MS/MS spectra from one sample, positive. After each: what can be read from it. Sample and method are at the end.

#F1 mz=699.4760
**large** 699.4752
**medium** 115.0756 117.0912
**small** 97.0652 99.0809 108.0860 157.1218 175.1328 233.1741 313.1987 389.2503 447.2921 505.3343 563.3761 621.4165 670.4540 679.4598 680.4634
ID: Small ions: 115.0756 C6H11O2+, 99.0809 C6H11O+, 97.0652 C6H9O+. No confident formula. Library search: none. Retention 4471 s.

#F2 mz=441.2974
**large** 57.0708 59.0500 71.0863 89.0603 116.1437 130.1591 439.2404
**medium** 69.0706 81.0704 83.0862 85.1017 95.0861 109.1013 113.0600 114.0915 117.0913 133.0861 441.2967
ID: Small ions: 130.1591 C8H20N+, 117.0913 C6H13O2+, 116.1437 C7H18N+, 113.0600 C6H9O2+, 109.1013 C8H13+, 95.0861 C7H11+, 89.0603 C4H9O2+, 85.1017 C6H13+, 83.0862 C6H11+, 81.0704 C6H9+, 71.0863 C5H11+, 69.0706 C5H9+, 59.0500 C3H7O+, 57.0708 C4H9+. No confident formula. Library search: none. Retention 4468 s.

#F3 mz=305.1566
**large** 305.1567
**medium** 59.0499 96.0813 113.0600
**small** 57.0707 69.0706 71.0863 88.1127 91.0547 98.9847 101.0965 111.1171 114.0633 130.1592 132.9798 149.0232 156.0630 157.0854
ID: Small ions: 130.1592 C8H20N+, 113.0600 C6H9O2+, 111.1171 C8H15+, 101.0965 C6H13O+, 96.0813 C6H10N+, 91.0547 C7H7+, 88.1127 C5H14N+, 71.0863 C5H11+, 69.0706 C5H9+, 59.0499 C3H7O+, 57.0707 C4H9+. No confident formula. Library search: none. Retention 4422 s.

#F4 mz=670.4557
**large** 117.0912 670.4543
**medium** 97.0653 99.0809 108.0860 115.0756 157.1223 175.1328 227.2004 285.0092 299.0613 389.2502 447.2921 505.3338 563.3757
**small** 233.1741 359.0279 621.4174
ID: Small ions: 115.0756 C6H11O2+, 99.0809 C6H11O+, 97.0653 C6H9O+. No confident formula. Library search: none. Retention 4435 s.

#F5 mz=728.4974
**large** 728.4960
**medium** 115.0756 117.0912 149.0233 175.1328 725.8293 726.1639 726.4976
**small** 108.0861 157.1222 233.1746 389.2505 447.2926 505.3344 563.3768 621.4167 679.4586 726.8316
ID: Small ions: 117.0912 C6H13O2+, 115.0756 C6H11O2+. No confident formula. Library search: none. Retention 4433 s.

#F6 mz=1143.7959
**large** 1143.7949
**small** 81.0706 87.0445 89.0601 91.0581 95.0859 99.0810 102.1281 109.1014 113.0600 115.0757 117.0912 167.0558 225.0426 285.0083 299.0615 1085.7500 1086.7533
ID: Small ions: 115.0757 C6H11O2+, 113.0600 C6H9O2+, 109.1014 C8H13+, 102.1281 C6H16N+, 99.0810 C6H11O+, 95.0859 C7H11+, 89.0601 C4H9O2+, 87.0445 C4H7O2+, 81.0706 C6H9+. No confident formula. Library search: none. Retention 4434 s.

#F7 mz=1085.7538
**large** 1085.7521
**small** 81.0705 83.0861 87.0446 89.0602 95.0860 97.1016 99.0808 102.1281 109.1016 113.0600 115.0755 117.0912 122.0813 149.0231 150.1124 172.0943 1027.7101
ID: Small ions: 150.1124 C6H16NO3+, 122.0813 C4H12NO3+, 117.0912 C6H13O2+, 113.0600 C6H9O2+, 109.1016 C8H13+, 102.1281 C6H16N+, 99.0808 C6H11O+, 97.1016 C7H13+, 95.0860 C7H11+, 89.0602 C4H9O2+, 87.0446 C4H7O2+, 83.0861 C6H11+, 81.0705 C6H9+. No confident formula. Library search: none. Retention 4466 s.

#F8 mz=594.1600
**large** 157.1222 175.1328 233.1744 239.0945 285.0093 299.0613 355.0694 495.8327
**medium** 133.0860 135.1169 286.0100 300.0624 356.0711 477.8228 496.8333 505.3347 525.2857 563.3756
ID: Small ions: 135.1169 C10H15+. No confident formula. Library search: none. Retention 4455 s.

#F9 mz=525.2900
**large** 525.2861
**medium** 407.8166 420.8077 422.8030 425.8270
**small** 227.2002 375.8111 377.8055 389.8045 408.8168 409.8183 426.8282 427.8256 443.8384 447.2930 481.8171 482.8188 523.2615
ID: No confident formula. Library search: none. Retention 4457 s.

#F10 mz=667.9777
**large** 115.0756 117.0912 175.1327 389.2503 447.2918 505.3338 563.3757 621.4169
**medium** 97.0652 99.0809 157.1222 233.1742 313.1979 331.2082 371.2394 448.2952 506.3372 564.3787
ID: Small ions: 99.0809 C6H11O+, 97.0652 C6H9O+. No confident formula. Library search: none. Retention 4422 s.

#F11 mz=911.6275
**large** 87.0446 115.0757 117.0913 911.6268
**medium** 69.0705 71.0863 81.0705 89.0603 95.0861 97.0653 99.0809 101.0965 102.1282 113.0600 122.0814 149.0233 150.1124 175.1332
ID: Small ions: 150.1124 C6H16NO3+, 122.0814 C4H12NO3+, 117.0913 C6H13O2+, 115.0757 C6H11O2+, 113.0600 C6H9O2+, 102.1282 C6H16N+, 101.0965 C6H13O+, 99.0809 C6H11O+, 97.0653 C6H9O+, 95.0861 C7H11+, 89.0603 C4H9O2+, 87.0446 C4H7O2+, 81.0705 C6H9+, 71.0863 C5H11+, 69.0705 C5H9+. No confident formula. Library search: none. Retention 4437 s.

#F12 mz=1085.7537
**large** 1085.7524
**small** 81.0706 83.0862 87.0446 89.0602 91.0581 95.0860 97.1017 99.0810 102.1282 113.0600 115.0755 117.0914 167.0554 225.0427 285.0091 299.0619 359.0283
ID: Small ions: 117.0914 C6H13O2+, 113.0600 C6H9O2+, 102.1282 C6H16N+, 99.0810 C6H11O+, 97.1017 C7H13+, 95.0860 C7H11+, 89.0602 C4H9O2+, 87.0446 C4H7O2+, 83.0862 C6H11+, 81.0706 C6H9+. No confident formula. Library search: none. Retention 4438 s.

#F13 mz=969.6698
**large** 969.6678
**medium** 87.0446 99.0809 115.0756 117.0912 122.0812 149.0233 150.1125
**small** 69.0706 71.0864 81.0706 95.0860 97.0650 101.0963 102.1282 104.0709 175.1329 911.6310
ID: Small ions: 150.1125 C6H16NO3+, 122.0812 C4H12NO3+, 115.0756 C6H11O2+, 104.0709 C4H10NO2+, 102.1282 C6H16N+, 101.0963 C6H13O+, 99.0809 C6H11O+, 97.0650 C6H9O+, 95.0860 C7H11+, 87.0446 C4H7O2+, 81.0706 C6H9+, 71.0864 C5H11+, 69.0706 C5H9+. No confident formula. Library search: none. Retention 4416 s.

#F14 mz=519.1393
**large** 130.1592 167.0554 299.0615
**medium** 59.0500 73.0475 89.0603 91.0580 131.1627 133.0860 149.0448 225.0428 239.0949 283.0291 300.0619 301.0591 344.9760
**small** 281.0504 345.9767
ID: Reads as siloxane background ion. This scan alone may not settle the call. (p = 0.93). Retention 4444 s.

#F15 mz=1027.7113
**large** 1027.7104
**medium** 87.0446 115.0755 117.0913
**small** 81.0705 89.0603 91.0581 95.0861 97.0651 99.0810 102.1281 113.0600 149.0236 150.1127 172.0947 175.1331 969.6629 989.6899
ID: Small ions: 150.1127 C6H16NO3+, 117.0913 C6H13O2+, 113.0600 C6H9O2+, 102.1281 C6H16N+, 99.0810 C6H11O+, 97.0651 C6H9O+, 95.0861 C7H11+, 89.0603 C4H9O2+, 87.0446 C4H7O2+, 81.0705 C6H9+. No confident formula. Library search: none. Retention 4434 s.

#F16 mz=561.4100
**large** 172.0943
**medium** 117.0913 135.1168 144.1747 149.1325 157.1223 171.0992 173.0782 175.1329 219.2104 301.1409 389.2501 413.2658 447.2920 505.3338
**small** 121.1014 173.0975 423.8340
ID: Small ions: 149.1325 C11H17+, 144.1747 C9H22N+, 135.1168 C10H15+, 117.0913 C6H13O2+. No confident formula. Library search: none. Retention 4467 s.

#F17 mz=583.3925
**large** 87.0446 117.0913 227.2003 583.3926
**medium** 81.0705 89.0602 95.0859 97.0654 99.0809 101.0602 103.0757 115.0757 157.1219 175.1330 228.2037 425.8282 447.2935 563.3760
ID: Small ions: 117.0913 C6H13O2+, 115.0757 C6H11O2+, 103.0757 C5H11O2+, 101.0602 C5H9O2+, 99.0809 C6H11O+, 97.0654 C6H9O+, 95.0859 C7H11+, 89.0602 C4H9O2+, 87.0446 C4H7O2+, 81.0705 C6H9+. No confident formula. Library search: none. Retention 4415 s.

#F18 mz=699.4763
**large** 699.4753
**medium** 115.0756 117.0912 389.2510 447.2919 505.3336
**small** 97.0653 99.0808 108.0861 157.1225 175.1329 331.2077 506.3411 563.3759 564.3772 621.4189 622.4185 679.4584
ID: Small ions: 115.0756 C6H11O2+, 99.0808 C6H11O+, 97.0653 C6H9O+. No confident formula. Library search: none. Retention 4439 s.

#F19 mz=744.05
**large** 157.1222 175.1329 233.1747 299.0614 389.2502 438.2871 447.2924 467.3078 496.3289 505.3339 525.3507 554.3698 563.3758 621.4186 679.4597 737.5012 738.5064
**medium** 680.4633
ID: Reads as siloxane background ion. This scan alone may not settle the call. (p = 0.93). Retention 4469 s.

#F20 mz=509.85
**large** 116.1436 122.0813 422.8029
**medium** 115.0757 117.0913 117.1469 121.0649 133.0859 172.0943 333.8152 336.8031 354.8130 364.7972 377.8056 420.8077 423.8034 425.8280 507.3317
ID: Small ions: 122.0813 C4H12NO3+, 117.0913 C6H13O2+, 116.1436 C7H18N+, 115.0757 C6H11O2+. No confident formula. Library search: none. Retention 4416 s.

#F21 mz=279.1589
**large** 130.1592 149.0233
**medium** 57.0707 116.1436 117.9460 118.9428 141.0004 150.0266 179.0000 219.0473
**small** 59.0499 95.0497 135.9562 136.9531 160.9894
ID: Small ions: 130.1592 C8H20N+, 116.1436 C7H18N+, 57.0707 C4H9+. No confident formula. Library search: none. Retention 4467 s.

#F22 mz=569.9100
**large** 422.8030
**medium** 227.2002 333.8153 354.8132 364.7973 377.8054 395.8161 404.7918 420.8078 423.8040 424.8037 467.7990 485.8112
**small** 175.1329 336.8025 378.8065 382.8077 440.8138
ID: Reads as inorganic or metal-containing ion. (p = 0.80). Retention 4415 s.

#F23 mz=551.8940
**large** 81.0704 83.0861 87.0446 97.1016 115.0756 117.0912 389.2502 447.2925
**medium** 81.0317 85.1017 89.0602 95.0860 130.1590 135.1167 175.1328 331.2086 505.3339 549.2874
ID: Small ions: 135.1167 C10H15+, 130.1590 C8H20N+, 97.1016 C7H13+, 95.0860 C7H11+, 89.0602 C4H9O2+, 87.0446 C4H7O2+, 85.1017 C6H13+, 83.0861 C6H11+, 81.0704 C6H9+. No confident formula. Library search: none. Retention 4418 s.

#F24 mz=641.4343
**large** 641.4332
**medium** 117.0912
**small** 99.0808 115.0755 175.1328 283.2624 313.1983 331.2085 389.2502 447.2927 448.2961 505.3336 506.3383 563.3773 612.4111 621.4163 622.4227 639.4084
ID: Small ions: 99.0808 C6H11O+. No confident formula. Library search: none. Retention 4422 s.

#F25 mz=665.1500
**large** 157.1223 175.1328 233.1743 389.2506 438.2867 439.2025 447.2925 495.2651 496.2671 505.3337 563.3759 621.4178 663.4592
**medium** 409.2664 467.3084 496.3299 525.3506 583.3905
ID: Reads as siloxane background ion. This scan alone may not settle the call. (p = 0.93). Retention 4460 s.

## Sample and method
Sample origin: Theonella swinhoei
MS platform: Q Exactive
Preparation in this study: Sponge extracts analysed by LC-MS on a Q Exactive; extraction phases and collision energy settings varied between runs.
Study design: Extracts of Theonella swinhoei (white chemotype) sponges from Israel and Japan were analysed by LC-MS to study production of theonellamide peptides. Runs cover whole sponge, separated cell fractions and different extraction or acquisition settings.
Title: Theonella swinhoei (white chemotype)
